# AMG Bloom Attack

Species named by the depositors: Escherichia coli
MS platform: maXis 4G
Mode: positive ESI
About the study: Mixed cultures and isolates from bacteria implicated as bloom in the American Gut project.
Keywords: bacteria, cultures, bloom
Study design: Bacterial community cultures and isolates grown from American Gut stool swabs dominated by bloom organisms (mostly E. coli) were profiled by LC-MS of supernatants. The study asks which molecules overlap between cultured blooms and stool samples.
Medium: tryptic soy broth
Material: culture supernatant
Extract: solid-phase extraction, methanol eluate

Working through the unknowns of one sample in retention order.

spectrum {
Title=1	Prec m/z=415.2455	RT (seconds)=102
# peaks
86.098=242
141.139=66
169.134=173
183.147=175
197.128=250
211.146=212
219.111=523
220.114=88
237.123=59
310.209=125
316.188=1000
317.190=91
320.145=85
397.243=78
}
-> Low-mass fragments fit 141.139 C8H17N2+, 86.098 C5H12N+. Candidate ion formulas, none certain: C19H32N6NaO3+ (score 0.31, explains 86%).

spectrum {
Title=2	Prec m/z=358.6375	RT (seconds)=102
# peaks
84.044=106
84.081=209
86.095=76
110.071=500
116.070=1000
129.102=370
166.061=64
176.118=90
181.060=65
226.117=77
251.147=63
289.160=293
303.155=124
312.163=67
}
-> Low-mass fragments fit 116.070 C5H10NO2+, 86.095 C5H12N+, 84.081 C5H10N+.

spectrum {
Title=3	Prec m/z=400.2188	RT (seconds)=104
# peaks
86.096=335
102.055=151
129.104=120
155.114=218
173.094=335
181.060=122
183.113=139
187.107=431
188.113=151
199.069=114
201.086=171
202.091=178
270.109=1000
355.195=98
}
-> Ion C17H30N5O6+, likely [M+H]+ of C17H29N5O6; structure open. (p = 0.82).
Annotated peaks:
355.195 C16H27N4O5+
201.086 C8H13N2O4+
187.107 C8H15N2O3+
183.113 C9H15N2O2+
181.060 C8H9N2O3+
102.055 C4H8NO2+
86.096 C5H12N+

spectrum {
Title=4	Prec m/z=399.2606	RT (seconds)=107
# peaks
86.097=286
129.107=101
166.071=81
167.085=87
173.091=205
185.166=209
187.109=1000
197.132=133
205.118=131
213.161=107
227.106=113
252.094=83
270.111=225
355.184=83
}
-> Ion C19H35N4O5+, likely [M+H]+ of C19H34N4O5; structure open. Class: Polypeptides. A better scan would help confirm this. (p = 0.87).
Annotated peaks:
205.118 C8H17N2O4+
197.132 C15H17+
187.109 C8H15N2O3+
185.166 C10H21N2O+
173.091 C7H13N2O3+
167.085 C13H11+
166.071 C5H12NO5+
86.097 C5H12N+

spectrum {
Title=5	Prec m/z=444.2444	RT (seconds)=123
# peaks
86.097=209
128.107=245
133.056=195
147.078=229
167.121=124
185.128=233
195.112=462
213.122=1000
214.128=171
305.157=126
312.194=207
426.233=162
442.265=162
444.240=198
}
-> Ion C19H34N5O7+, likely [M+H]+ of C19H33N5O7; structure open. A better scan would help confirm this. (p = 0.91).
Annotated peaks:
444.240 precursor
426.233 C19H32N5O6+
305.157 C14H25O7+
213.122 C10H17N2O3+
195.112 C10H15N2O2+
185.128 C9H17N2O2+
128.107 C7H14NO+
86.097 C5H12N+

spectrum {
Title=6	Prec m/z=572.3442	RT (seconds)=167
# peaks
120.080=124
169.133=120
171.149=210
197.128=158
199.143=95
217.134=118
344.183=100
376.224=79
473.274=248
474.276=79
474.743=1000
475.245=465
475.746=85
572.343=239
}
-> The ion is C30H46N5O6+. (p = 0.99).
Annotated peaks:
572.343 precursor
473.274 C25H37N4O5+
217.134 C13H17N2O+
199.143 C10H19N2O2+
197.128 C10H17N2O2+
171.149 C9H19N2O+
169.133 C9H17N2O+
120.080 C8H10N+

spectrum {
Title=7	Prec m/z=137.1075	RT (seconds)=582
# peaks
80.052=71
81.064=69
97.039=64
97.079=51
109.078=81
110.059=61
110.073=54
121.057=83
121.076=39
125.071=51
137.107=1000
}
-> Tentative composition C8H13N2+.

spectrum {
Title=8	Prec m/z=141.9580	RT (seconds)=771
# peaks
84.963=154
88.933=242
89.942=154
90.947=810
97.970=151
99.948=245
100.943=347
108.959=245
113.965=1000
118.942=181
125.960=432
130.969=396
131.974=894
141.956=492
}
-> Reads as inorganic or metal-containing ion. (p = 0.80)
